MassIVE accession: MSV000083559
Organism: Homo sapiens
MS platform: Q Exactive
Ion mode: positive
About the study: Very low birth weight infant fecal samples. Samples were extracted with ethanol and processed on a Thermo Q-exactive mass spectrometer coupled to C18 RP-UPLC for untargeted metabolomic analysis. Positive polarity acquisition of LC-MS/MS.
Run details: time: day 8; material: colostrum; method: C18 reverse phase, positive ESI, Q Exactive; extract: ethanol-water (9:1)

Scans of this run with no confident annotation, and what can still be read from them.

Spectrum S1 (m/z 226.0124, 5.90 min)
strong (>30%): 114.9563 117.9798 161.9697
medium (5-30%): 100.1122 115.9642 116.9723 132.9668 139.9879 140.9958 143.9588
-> Likely inorganic or metal-containing ion. Estimated probability 0.80.

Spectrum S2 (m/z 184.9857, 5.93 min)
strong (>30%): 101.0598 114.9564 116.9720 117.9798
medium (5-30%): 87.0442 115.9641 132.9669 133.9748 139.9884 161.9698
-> Likely inorganic or metal-containing ion. Estimated probability 0.80.

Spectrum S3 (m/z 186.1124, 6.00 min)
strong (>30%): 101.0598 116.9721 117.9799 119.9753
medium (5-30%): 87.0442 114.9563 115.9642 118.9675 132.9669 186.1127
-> Peaks explained: 101.0598 C5H9O2+, 87.0442 C4H7O2+. Best ion formula, uncertain: C9H16NO3+. Much of the strong signal is not assigned to this ion.

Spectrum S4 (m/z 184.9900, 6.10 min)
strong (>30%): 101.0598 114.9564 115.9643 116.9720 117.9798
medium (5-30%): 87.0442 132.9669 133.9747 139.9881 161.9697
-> Likely inorganic or metal-containing ion. Estimated probability 0.80.

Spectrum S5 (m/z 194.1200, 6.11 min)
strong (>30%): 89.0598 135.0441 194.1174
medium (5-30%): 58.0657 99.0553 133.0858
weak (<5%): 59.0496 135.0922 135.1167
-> Peaks explained: 135.1167 C10H15+, 135.0441 C8H7O2+, 59.0496 C3H7O+, 58.0657 C3H8N+. Ion C11H16NO2+, likely [M+H]+ of C11H15NO2; structure open. Estimated probability 0.80.
Structure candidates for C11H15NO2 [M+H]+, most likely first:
Butyl 4-aminobenzoate, CCCCOC(=O)c1ccc(N)cc1, p=0.20
pentyl pyridine-4-carboxylate, CCCCCOC(=O)c1ccncc1, p=0.04
not listed, p=0.76

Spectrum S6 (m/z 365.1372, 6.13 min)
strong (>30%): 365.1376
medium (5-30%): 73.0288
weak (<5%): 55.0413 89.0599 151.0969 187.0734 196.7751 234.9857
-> Tentatively Di(propylene glycol) dibenzoate, CC(COCC(C)OC(=O)c1ccccc1)OC(=O)c1ccccc1 (C20H22O5, [M+Na]+). Likely class: Benzene and substituted derivatives. Another ion of the same compound would help confirm this. Estimated probability 0.54.

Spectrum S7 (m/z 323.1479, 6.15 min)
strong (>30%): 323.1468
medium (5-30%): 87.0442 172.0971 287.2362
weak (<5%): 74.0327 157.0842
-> Best ion formula, uncertain: C15H24NaO6+. This scan alone may not settle the call. Estimated probability 0.68.

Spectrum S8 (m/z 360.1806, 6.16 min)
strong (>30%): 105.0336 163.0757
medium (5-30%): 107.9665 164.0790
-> Fragment formulas: 163.0757 C10H11O2+, 105.0336 C7H5O+. Tentatively Di(propylene glycol) dibenzoate, CC(COCC(C)OC(=O)c1ccccc1)OC(=O)c1ccccc1 (C20H22O5, [M+NH4]+). Likely class: Benzene and substituted derivatives. Estimated probability 0.63.
Structure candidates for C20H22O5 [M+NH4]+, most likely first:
Di(propylene glycol) dibenzoate, CC(COCC(C)OC(=O)c1ccccc1)OC(=O)c1ccccc1, p=0.63
2-(2-benzoyloxypropoxy)propyl benzoate, CC(COC(=O)c1ccccc1)OCC(C)OC(=O)c1ccccc1, p=0.14
2-(1-benzoyloxypropan-2-yloxy)propyl benzoate, CC(COC(=O)c1ccccc1)OC(C)COC(=O)c1ccccc1, p=0.06
3-(3-benzoyloxypropoxy)propyl benzoate, O=C(OCCCOCCCOC(=O)c1ccccc1)c1ccccc1, p=0.04
not listed, p=0.13
